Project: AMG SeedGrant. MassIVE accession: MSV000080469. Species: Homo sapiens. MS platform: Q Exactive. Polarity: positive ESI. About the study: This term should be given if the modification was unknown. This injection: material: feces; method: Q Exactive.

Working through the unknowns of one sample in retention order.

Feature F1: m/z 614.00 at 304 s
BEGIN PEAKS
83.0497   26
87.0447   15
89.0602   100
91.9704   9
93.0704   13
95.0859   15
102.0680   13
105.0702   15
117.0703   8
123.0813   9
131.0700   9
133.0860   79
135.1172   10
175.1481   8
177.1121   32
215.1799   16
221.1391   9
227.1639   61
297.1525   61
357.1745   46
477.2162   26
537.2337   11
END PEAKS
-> Small ions: 135.1172 C10H15+, 123.0813 C8H11O+, 117.0703 C9H9+, 105.0702 C8H9+, 95.0859 C7H11+, 93.0704 C7H9+, 89.0602 C4H9O2+, 87.0447 C4H7O2+, 83.0497 C5H7O+.

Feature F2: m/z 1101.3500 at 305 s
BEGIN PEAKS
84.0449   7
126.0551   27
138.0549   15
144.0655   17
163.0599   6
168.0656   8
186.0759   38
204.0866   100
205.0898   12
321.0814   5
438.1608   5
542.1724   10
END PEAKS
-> Small ions: 144.0655 C6H10NO3+, 126.0551 C6H8NO2+, 84.0449 C4H6NO+.

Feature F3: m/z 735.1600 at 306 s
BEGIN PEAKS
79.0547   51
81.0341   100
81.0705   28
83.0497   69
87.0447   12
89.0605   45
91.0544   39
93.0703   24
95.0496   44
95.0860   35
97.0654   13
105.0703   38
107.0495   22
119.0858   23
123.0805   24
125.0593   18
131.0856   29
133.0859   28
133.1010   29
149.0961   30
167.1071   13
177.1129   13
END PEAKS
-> Small ions: 149.0961 C10H13O+, 131.0856 C10H11+, 123.0805 C8H11O+, 119.0858 C9H11+, 107.0495 C7H7O+, 105.0703 C8H9+, 97.0654 C6H9O+, 95.0860 C7H11+, 95.0496 C6H7O+, 93.0703 C7H9+, 91.0544 C7H7+, 89.0605 C4H9O2+, 87.0447 C4H7O2+, 83.0497 C5H7O+, 81.0705 C6H9+, 81.0341 C5H5O+, 79.0547 C6H7+.

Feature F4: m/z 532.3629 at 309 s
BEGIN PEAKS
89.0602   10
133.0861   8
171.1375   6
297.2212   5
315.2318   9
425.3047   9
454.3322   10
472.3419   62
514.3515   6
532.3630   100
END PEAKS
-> Small ions: 89.0602 C4H9O2+.

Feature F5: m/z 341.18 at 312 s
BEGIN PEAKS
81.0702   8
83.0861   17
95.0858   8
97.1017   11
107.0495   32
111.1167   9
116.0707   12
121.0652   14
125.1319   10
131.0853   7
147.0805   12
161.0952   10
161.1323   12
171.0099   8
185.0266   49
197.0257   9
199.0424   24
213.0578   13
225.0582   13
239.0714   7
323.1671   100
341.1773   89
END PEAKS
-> Small ions: 131.0853 C10H11+, 125.1319 C9H17+, 121.0652 C8H9O+, 116.0707 C5H10NO2+, 111.1167 C8H15+, 107.0495 C7H7O+, 97.1017 C7H13+, 95.0858 C7H11+, 83.0861 C6H11+, 81.0702 C6H9+.

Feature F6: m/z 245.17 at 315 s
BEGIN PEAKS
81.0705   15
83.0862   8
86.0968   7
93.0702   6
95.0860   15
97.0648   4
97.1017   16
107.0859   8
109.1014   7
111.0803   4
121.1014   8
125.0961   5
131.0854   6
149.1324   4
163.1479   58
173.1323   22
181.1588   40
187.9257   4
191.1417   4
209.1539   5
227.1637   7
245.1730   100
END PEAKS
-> Small ions: 125.0961 C8H13O+, 109.1014 C8H13+, 97.1017 C7H13+, 97.0648 C6H9O+, 95.0860 C7H11+, 86.0968 C5H12N+, 83.0862 C6H11+, 81.0705 C6H9+.

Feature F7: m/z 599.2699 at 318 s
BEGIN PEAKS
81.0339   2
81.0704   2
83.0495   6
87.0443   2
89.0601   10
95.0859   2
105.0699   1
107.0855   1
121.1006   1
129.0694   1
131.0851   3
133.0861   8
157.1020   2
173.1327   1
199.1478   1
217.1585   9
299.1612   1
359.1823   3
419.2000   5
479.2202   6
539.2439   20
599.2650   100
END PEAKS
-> Small ions: 173.1327 C13H17+, 157.1020 C12H13+, 131.0851 C10H11+, 129.0694 C10H9+, 121.1006 C9H13+, 107.0855 C8H11+, 105.0699 C8H9+, 95.0859 C7H11+, 89.0601 C4H9O2+, 87.0443 C4H7O2+, 83.0495 C5H7O+, 81.0704 C6H9+, 81.0339 C5H5O+.

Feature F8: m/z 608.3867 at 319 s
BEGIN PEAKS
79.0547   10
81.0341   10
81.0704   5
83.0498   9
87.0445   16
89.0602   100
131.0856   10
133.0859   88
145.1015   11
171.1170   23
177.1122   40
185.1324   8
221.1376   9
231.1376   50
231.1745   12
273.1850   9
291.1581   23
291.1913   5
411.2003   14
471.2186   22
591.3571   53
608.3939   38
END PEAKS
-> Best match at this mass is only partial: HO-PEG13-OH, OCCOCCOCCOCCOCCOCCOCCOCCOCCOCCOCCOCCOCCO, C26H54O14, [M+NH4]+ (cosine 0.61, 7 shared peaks). Small ions: 171.1170 C13H15+, 145.1015 C11H13+, 131.0856 C10H11+, 89.0602 C4H9O2+, 87.0445 C4H7O2+, 83.0498 C5H7O+, 81.0704 C6H9+, 81.0341 C5H5O+, 79.0547 C6H7+.

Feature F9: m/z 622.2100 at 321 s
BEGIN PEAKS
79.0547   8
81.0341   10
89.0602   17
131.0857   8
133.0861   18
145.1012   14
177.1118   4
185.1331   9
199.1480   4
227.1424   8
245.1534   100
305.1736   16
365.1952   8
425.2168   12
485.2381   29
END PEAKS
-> Small ions: 145.1012 C11H13+, 131.0857 C10H11+, 89.0602 C4H9O2+, 81.0341 C5H5O+, 79.0547 C6H7+.

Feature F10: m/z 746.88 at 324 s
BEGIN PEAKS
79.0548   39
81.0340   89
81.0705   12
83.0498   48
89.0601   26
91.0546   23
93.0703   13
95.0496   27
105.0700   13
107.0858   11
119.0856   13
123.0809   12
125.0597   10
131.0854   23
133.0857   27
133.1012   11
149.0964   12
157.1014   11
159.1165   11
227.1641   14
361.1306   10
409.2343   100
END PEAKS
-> Small ions: 159.1165 C12H15+, 157.1014 C12H13+, 149.0964 C10H13O+, 131.0854 C10H11+, 125.0597 C7H9O2+, 123.0809 C8H11O+, 119.0856 C9H11+, 107.0858 C8H11+, 105.0700 C8H9+, 95.0496 C6H7O+, 93.0703 C7H9+, 91.0546 C7H7+, 89.0601 C4H9O2+, 83.0498 C5H7O+, 81.0705 C6H9+, 81.0340 C5H5O+, 79.0548 C6H7+.

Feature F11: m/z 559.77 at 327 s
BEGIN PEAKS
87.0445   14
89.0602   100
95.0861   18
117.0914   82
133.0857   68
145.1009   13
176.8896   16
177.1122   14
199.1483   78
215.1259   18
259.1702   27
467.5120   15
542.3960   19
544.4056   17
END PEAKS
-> Small ions: 145.1009 C11H13+, 117.0914 C6H13O2+, 95.0861 C7H11+, 89.0602 C4H9O2+, 87.0445 C4H7O2+.

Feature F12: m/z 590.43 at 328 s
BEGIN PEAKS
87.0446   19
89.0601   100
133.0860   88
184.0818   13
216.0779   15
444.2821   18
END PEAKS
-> Small ions: 89.0601 C4H9O2+, 87.0446 C4H7O2+.

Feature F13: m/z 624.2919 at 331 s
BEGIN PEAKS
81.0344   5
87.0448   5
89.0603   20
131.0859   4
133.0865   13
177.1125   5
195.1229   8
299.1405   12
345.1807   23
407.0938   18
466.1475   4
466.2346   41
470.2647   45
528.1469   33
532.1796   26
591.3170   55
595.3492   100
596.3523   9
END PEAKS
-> Small ions: 89.0603 C4H9O2+.

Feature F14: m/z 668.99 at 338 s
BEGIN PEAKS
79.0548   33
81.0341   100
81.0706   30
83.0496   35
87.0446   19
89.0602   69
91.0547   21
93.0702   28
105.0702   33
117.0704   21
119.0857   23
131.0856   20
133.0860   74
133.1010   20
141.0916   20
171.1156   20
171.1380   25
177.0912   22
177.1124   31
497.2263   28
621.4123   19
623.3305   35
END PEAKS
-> Small ions: 141.0916 C8H13O2+, 131.0856 C10H11+, 119.0857 C9H11+, 117.0704 C9H9+, 105.0702 C8H9+, 93.0702 C7H9+, 91.0547 C7H7+, 89.0602 C4H9O2+, 87.0446 C4H7O2+, 83.0496 C5H7O+, 81.0706 C6H9+, 81.0341 C5H5O+, 79.0548 C6H7+.

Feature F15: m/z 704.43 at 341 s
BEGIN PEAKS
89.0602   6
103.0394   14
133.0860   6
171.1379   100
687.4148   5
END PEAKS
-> Small ions: 103.0394 C4H7O3+, 89.0602 C4H9O2+.

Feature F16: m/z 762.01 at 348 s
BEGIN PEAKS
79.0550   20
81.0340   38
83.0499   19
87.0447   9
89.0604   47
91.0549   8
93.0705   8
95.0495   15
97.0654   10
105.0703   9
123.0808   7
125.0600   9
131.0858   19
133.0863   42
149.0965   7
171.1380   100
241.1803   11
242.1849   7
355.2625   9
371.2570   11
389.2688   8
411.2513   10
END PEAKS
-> Small ions: 149.0965 C10H13O+, 131.0858 C10H11+, 125.0600 C7H9O2+, 123.0808 C8H11O+, 105.0703 C8H9+, 97.0654 C6H9O+, 95.0495 C6H7O+, 93.0705 C7H9+, 91.0549 C7H7+, 89.0604 C4H9O2+, 87.0447 C4H7O2+, 83.0499 C5H7O+, 81.0340 C5H5O+, 79.0550 C6H7+.

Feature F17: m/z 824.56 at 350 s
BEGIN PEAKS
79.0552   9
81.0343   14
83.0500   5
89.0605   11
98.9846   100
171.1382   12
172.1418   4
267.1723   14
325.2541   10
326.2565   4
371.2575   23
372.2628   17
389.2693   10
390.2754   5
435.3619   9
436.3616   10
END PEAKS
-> Small ions: 171.1382 C10H19O2+, 89.0605 C4H9O2+, 83.0500 C5H7O+, 81.0343 C5H5O+.

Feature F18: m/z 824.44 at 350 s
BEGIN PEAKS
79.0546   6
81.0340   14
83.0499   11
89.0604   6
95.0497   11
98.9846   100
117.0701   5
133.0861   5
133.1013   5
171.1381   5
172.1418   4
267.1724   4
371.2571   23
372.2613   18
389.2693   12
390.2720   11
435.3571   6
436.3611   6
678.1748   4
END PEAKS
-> Small ions: 171.1381 C10H19O2+, 95.0497 C6H7O+, 89.0604 C4H9O2+, 83.0499 C5H7O+, 81.0340 C5H5O+, 79.0546 C6H7+.

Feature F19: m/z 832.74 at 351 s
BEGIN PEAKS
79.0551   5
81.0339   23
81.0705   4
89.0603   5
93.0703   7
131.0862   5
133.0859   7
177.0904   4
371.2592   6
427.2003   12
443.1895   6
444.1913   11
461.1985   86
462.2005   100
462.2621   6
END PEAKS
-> Small ions: 93.0703 C7H9+, 89.0603 C4H9O2+, 81.0339 C5H5O+, 79.0551 C6H7+.

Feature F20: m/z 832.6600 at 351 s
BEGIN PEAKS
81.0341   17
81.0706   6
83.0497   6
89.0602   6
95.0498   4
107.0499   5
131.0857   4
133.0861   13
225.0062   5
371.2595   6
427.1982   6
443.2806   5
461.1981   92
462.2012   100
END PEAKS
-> Small ions: 89.0602 C4H9O2+, 83.0497 C5H7O+, 81.0706 C6H9+, 81.0341 C5H5O+.

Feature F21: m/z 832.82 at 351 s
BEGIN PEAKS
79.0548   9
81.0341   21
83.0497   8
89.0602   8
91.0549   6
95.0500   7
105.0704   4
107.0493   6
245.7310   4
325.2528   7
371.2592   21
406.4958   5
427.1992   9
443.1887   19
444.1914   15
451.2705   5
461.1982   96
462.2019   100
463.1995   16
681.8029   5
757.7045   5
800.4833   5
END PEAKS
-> Small ions: 107.0493 C7H7O+, 95.0500 C6H7O+, 91.0549 C7H7+, 89.0602 C4H9O2+, 83.0497 C5H7O+, 81.0341 C5H5O+, 79.0548 C6H7+.

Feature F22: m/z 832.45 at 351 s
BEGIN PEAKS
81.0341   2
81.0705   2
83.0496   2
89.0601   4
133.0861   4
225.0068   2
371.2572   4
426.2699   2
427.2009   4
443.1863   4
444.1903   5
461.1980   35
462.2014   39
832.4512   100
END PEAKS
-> Small ions: 89.0601 C4H9O2+, 83.0496 C5H7O+, 81.0341 C5H5O+.
